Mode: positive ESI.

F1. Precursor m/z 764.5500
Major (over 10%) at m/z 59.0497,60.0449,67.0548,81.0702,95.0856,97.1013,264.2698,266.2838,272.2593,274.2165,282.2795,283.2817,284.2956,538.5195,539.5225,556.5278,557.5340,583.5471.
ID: Small ions: 97.1013 C7H13+, 95.0856 C7H11+, 81.0702 C6H9+, 67.0548 C5H7+, 60.0449 C2H6NO+, 59.0497 C3H7O+. Eluted at 376 s.

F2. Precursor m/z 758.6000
Major (over 10%) at m/z 59.0496 [C3H7O+],236.2369 [C16H30N+],250.2529 [C17H32N+],252.2692 [C17H34N+],264.2682 [C18H34N+],265.2706,560.5384.
Minor (up to 10%) at m/z 57.0340 [C3H5O+],81.0701 [C6H9+],87.0442 [C4H7O2+],117.0909 [C6H13O2+],224.2374 [C15H30N+],238.2531 [C16H32N+],251.2555,282.2771,424.9357,561.5446,578.5491 [C37H72NO3+ loss of C3H8N4O5].
ID: C40H80N5O8+; most likely C40H76N4O8 as [M+NH4]+. No structure assigned. Confidence 0.75. Eluted at 411 s.
Ranked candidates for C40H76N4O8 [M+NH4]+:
- CCCCCCCCCCCCCC=CC(O)C(COC1OC(CO)C(O)C(O)C1O)NC(=O)CCCCCCCCCCCCCCCN=[N+]=[N-]: 38%
- none of these: 62%

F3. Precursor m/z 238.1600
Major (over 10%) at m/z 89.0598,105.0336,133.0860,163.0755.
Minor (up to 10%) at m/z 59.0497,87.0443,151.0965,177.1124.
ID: Small ions: 89.0598 C4H9O2+, 59.0497 C3H7O+. Often a marker: 89.0598 (polyethylene glycol unit); isomers are possible. Eluted at 514 s.

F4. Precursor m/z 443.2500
Major (over 10%) at m/z 73.0288 [C3H5O2+],89.0599 [C4H9O2+],133.0860 [C6H13O3+].
Minor (up to 10%) at m/z 69.0888,100.0285,177.1118 [C8H17O4+],193.9220,199.1159,222.9013,258.9200,416.9606.
ID: C19H39O11+; most likely C19H38O11 as [M+H]+. No structure assigned. Confidence 0.75. Eluted at 540 s.
Ranked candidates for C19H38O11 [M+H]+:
- O=COCCOCCOCCOCCOCCOCCOCCOCCOCCO (in silico): 17%
- O=C(O)CCOCCOCCOCCOCCOCCOCCOCCOCCO: 5%
- none of these: 78%

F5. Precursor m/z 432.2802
Major (over 10%) at m/z 89.0598 [C4H9O2+ (piece *CCOCCO)],133.0860 [C6H13O3+ (piece *CCOCCOCCO)],177.1124 [C8H17O4+ (piece *CCOCCOCCOCCO)],415.2543 [C18H39O10+ loss of NH3].
Minor (up to 10%) at m/z 87.0441 [C4H7O2+],90.0632,134.0892,221.1383.
ID: Likely Nonaethylene glycol, OCCOCCOCCOCCOCCOCCOCCOCCOCCO (C18H38O10, [M+NH4]+). Class: Organooxygen compounds. Confidence 0.88. Eluted at 540 s.
Ranked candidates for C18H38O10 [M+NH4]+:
- Nonaethylene glycol, OCCOCCOCCOCCOCCOCCOCCOCCOCCO: 88%
- none of these: 12%

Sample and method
Sample origin: Homo sapiens
MS platform: Q Exactive
Study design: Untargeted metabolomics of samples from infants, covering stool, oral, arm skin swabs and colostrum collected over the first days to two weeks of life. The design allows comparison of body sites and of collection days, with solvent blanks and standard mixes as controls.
Material: feces
Extract: ethanol-water (9:1)
Method: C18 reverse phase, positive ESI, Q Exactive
Time: day 1
MassIVE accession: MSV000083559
